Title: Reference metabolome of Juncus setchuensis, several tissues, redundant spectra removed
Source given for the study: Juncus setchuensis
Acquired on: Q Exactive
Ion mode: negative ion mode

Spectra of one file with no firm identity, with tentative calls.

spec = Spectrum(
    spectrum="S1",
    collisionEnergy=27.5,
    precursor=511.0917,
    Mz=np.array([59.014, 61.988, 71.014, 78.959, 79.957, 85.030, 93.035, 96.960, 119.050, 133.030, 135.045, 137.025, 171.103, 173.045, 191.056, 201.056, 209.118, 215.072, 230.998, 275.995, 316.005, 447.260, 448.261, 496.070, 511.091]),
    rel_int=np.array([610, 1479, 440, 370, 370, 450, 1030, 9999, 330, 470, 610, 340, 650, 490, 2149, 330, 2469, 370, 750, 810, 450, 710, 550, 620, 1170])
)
Formula candidates: C22H23O12S- (score 0.60, explains 83%). Assuming C22H23O12S-: fragments: 230.998 C8H7O6S-, 209.118 C12H17O3-, 191.056 C7H11O6-, 173.045 C7H9O5-, 171.103 C9H15O3-, 135.045 C8H7O2-, 133.030 C8H5O2-, 96.960 HO4S-, 93.035 C6H5O-, 85.030 C4H5O2-, 71.014 C3H3O2-, 59.014 C2H3O2-.

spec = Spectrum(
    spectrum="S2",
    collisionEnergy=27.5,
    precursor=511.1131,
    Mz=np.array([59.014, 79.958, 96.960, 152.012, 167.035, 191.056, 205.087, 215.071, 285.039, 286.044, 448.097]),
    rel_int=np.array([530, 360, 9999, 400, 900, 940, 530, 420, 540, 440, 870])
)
C19H27O14S-; most likely C19H28O14S as [M-H]-. No structure assigned. Estimated probability 0.76.
Peak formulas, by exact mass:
m/z 59.014 C2H3O2-
m/z 96.960 HO4S-
m/z 167.035 C8H7O4-
m/z 191.056 C7H11O6-
m/z 205.087 C12H13O3-
m/z 215.071 C13H11O3-

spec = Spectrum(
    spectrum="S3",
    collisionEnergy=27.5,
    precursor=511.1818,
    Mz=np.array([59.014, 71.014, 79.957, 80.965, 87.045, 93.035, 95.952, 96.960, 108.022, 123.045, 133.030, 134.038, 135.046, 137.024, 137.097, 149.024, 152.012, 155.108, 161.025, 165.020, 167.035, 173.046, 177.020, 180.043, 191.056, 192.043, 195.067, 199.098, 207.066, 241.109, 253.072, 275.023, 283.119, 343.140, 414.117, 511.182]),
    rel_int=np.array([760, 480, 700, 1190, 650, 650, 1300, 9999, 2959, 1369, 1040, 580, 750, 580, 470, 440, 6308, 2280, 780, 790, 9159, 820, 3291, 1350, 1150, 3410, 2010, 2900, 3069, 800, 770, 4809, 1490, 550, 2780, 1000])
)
By mass alone: 173.046 C7H9O5-, 155.108 C9H15O2-, 137.024 C7H5O3-, 123.045 C7H7O2-, 93.035 C6H5O-, 87.045 C4H7O2-, 59.014 C2H3O2-.

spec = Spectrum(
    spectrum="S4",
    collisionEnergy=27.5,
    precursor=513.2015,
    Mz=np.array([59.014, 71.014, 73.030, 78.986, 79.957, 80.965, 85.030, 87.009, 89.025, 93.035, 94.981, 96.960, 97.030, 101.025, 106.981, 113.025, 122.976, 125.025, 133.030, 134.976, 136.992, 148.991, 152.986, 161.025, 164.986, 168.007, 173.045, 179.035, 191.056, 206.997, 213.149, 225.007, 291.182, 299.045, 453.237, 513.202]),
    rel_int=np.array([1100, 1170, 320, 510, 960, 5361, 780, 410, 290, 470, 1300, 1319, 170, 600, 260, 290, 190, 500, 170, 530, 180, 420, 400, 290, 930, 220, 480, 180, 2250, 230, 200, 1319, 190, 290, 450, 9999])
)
Tentatively the lipid SQDG 12:0 (C21H38O12S, [M-H]-). Estimated probability 0.66.
Peak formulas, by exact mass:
m/z 59.014 C2H3O2-
m/z 71.014 C3H3O2-
m/z 73.030 C3H5O2-
m/z 78.986 CH3O2S-
m/z 80.965 HO3S-
m/z 85.030 C4H5O2-
m/z 87.009 C3H3O3-
m/z 89.025 C3H5O3-
m/z 93.035 C6H5O-
m/z 94.981 CH3O3S-
m/z 96.960 HO4S-
m/z 101.025 C4H5O3-
m/z 106.981 C2H3O3S-
m/z 113.025 C5H5O3-
m/z 125.025 C6H5O3-
m/z 134.976 C3H3O4S-
m/z 148.991 C4H5O4S-
m/z 152.986 C3H5O5S-
m/z 161.025 C9H5O3-
m/z 164.986 C4H5O5S-
m/z 173.045 C7H9O5-
m/z 191.056 C7H11O6-
m/z 206.997 C6H7O6S-
m/z 225.007 C6H9O7S-
m/z 299.045 C9H15O9S-
m/z 513.202 C21H37O12S- precursor

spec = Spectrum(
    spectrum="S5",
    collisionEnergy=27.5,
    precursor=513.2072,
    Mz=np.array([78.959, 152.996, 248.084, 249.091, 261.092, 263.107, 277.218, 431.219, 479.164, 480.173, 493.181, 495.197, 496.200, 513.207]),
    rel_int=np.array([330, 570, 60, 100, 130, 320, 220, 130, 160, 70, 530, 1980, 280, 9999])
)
C27H33N2O6S-; most likely C27H34N2O6S as [M-H]-. No structure assigned. Estimated probability 0.72.
Peak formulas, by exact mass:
m/z 249.091 C9H17N2O4S-
m/z 263.107 C10H19N2O4S-
m/z 431.219 C23H31N2O6- (C4H2S lost)
m/z 495.197 C27H31N2O5S- (H2O lost)
m/z 513.207 C27H33N2O6S- precursor
Candidates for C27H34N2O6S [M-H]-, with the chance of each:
NS(=O)(=O)c1cccc(CCCOCc2cccc(CCNCC(O)c3ccc(O)c(CO)c3)c2)c1: 37%
NS(=O)(=O)c1cccc(CCCCOc2ccc(CCNCC(O)c3ccc(O)c(CO)c3)cc2)c1: 22%
none of these: 41%

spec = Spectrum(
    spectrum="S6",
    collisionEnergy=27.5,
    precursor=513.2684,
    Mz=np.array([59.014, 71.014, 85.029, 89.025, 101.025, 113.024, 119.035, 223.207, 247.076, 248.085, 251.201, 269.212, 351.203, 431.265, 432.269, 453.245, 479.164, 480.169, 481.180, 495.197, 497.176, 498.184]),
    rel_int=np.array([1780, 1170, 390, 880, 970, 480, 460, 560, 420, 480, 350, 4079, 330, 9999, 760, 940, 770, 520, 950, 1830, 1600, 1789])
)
By mass alone: 101.025 C4H5O3-, 89.025 C3H5O3-, 71.014 C3H3O2-, 59.014 C2H3O2-.

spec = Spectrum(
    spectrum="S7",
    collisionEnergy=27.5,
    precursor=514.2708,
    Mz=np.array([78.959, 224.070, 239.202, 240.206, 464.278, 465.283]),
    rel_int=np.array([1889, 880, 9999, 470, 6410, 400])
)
Formula candidates: C22H46NO8P2- (score 0.74, explains 88%). Assuming C22H46NO8P2-: fragments: 239.202 C15H27O2-, 224.070 C7H15NO5P-, 78.959 O3P-.

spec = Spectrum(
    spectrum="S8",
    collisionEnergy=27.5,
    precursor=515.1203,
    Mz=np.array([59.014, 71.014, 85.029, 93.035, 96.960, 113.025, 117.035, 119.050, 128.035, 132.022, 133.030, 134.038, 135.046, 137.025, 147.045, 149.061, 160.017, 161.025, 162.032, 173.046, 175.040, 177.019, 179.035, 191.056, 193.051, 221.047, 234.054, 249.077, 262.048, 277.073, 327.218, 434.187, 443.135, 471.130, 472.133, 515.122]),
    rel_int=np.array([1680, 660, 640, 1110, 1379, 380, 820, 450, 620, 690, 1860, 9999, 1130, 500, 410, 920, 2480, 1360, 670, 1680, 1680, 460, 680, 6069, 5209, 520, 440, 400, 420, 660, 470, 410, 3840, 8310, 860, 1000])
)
Likely Cynarin, O=C(C=Cc1ccc(O)c(O)c1)OC1CC(OC(=O)C=Cc2ccc(O)c(O)c2)(C(=O)O)CC(O)C1O or a close isomer (C25H24O12, [M-H]-). Estimated probability 0.81.
Peak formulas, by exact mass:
m/z 59.014 C2H3O2-
m/z 71.014 C3H3O2-
m/z 85.029 C4H5O2-
m/z 93.035 C6H5O-
m/z 117.035 C8H5O-
m/z 119.050 C8H7O-
m/z 133.030 C8H5O2-
m/z 134.038 C8H6O2-•
m/z 135.046 C8H7O2-
m/z 137.025 C7H5O3-
m/z 147.045 C9H7O2-
m/z 149.061 C9H9O2-
m/z 161.025 C9H5O3-
m/z 173.046 C7H9O5-
m/z 175.040 C10H7O3-
m/z 177.019 C9H5O4-
m/z 179.035 C9H7O4-
m/z 191.056 C7H11O6-
m/z 193.051 C10H9O4-
m/z 221.047 C11H9O5-
m/z 249.077 C13H13O5-
m/z 277.073 C14H13O6-
m/z 443.135 C23H23O9- (C2O3 lost)
m/z 471.130 C24H23O10- (CO2 lost)
m/z 515.122 C25H23O12- precursor
Candidates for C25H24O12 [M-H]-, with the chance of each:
Isochlorogenic acid A, O=C(C=Cc1ccc(O)c(O)c1)OC1CC(O)(C(=O)O)CC(OC(=O)C=Cc2ccc(O)c(O)c2)C1O: 17%
3,4-di-O-caffeoylquinic acid, O=C(C=Cc1ccc(O)c(O)c1)OC1CC(O)(C(=O)O)CC(O)C1OC(=O)C=Cc1ccc(O)c(O)c1: 11%
Cynarin, O=C(C=Cc1ccc(O)c(O)c1)OC1CC(OC(=O)C=Cc2ccc(O)c(O)c2)(C(=O)O)CC(O)C1O: 5%
O=C(C=Cc1ccc(O)c(O)c1)OC1CC(O)C(O)CC1(OC(=O)C=Cc1ccc(O)c(O)c1)C(=O)O: 4%
COc1cc(C=CC(=O)OC2C(O)CC(O)(C(=O)O)CC2OC(=O)C=CC2=C(O)C(=O)C=C2)ccc1O (in silico): 3%
none of these: 60%

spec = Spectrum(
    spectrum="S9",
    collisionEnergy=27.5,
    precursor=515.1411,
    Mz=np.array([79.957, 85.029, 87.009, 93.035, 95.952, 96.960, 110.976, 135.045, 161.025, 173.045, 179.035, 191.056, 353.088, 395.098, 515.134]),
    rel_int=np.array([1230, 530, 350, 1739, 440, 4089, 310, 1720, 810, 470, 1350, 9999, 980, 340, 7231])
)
By mass alone: 93.035 C6H5O-, 85.029 C4H5O2-. Often a marker: 93.035 (phenolate); isomers are possible.

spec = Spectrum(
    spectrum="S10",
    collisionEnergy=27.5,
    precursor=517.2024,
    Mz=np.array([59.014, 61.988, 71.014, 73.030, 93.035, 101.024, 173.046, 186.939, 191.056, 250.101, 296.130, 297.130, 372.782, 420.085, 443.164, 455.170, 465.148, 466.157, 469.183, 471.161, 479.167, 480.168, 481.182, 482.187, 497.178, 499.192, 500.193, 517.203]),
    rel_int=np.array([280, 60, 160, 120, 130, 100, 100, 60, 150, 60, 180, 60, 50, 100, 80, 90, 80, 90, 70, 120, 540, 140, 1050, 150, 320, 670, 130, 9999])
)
Neutral losses: H2O to 499.192, 2 H2O to 481.182, C2H6O to 471.161. By mass alone: 173.046 C7H9O5-, 101.024 C4H5O3-, 93.035 C6H5O-, 73.030 C3H5O2-, 71.014 C3H3O2-, 59.014 C2H3O2-. Formula candidates: C25H31FN4O5P- (score 0.12, explains 81%).

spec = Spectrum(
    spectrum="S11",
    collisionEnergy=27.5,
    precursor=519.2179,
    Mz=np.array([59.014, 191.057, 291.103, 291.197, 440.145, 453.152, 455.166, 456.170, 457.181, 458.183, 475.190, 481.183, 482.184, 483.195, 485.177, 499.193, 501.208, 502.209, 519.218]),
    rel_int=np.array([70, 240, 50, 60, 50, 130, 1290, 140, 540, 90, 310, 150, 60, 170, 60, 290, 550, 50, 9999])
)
Neutral losses: H2O to 501.208. Formula candidates: C26H35N2O7S- (score 0.53, explains 72%). The first would be C26H36N2O7S as [M-H]-. Assuming C26H35N2O7S-: main product ions: 501.208 C26H33N2O6S-, 485.177 C25H29N2O6S-, 475.190 C24H31N2O6S-, 457.181 C24H29N2O5S-, 455.166 C24H27N2O5S-, 291.197 C18H27O3-, 191.057 C7H11O6-, 59.014 C2H3O2-.

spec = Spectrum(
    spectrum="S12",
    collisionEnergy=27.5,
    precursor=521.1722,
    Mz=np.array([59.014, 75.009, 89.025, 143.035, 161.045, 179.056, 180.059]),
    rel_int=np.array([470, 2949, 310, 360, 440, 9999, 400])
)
Best ion formula, uncertain: C18H33O17-. Estimated probability 0.67.
Peak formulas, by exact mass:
m/z 59.014 C2H3O2-
m/z 75.009 C2H3O3-
m/z 161.045 C6H9O5-
m/z 179.056 C6H11O6-

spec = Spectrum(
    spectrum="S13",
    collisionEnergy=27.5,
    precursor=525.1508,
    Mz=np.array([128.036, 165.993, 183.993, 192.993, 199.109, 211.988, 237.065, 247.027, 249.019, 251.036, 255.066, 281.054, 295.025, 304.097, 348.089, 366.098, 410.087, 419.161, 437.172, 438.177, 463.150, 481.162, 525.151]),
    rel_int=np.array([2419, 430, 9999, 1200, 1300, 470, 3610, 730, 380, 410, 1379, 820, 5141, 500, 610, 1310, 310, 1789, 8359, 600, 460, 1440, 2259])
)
Neutral losses: CO2 to 481.162. By mass alone: 128.036 C5H6NO3-.

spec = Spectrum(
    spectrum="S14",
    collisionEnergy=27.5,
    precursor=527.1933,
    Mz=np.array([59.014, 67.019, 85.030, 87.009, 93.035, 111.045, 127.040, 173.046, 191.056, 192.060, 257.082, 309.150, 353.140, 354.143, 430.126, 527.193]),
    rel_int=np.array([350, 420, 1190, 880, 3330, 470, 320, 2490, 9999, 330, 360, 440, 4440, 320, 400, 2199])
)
By mass alone: 93.035 C6H5O-, 87.009 C3H3O3-, 85.030 C4H5O2-. Often a marker: 93.035 (phenolate); isomers are possible.

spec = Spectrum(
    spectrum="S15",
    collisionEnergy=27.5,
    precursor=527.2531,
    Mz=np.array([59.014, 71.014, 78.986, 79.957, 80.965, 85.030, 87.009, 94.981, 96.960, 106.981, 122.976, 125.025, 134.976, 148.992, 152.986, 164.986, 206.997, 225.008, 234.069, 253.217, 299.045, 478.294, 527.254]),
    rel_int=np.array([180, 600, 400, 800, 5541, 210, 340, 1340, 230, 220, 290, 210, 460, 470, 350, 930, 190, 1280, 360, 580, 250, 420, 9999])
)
Tentatively the lipid SQMG 14:0 (C23H44O11S, [M-H]-). Estimated probability 0.51.
Peak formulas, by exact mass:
m/z 71.014 C3H3O2-
m/z 78.986 CH3O2S-
m/z 80.965 HO3S-
m/z 87.009 C3H3O3-
m/z 94.981 CH3O3S-
m/z 96.960 HO4S-
m/z 122.976 C2H3O4S-
m/z 134.976 C3H3O4S-
m/z 148.992 C4H5O4S-
m/z 152.986 C3H5O5S-
m/z 164.986 C4H5O5S-
m/z 225.008 C6H9O7S-
m/z 253.217 C16H29O2-
m/z 299.045 C9H15O9S-
m/z 527.254 C23H43O11S- precursor

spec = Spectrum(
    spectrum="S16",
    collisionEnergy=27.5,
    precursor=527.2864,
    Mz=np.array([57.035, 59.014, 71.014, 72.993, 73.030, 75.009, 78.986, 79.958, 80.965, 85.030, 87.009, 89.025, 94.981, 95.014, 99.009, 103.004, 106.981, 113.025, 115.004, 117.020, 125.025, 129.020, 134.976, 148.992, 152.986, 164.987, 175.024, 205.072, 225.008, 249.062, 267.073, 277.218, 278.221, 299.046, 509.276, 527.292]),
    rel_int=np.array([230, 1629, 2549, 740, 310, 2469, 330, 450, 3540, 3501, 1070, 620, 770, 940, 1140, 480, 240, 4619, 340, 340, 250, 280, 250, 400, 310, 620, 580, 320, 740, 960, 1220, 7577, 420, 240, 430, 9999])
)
By mass alone: 113.025 C5H5O3-, 103.004 C3H3O4-, 99.009 C4H3O3-, 95.014 C5H3O2-, 89.025 C3H5O3-, 87.009 C3H3O3-, 85.030 C4H5O2-, 75.009 C2H3O3-, 72.993 C2HO3-, 71.014 C3H3O2-, 59.014 C2H3O2-. Often a marker: 113.025 (hexuronic acid or hexose fragment); isomers are possible.
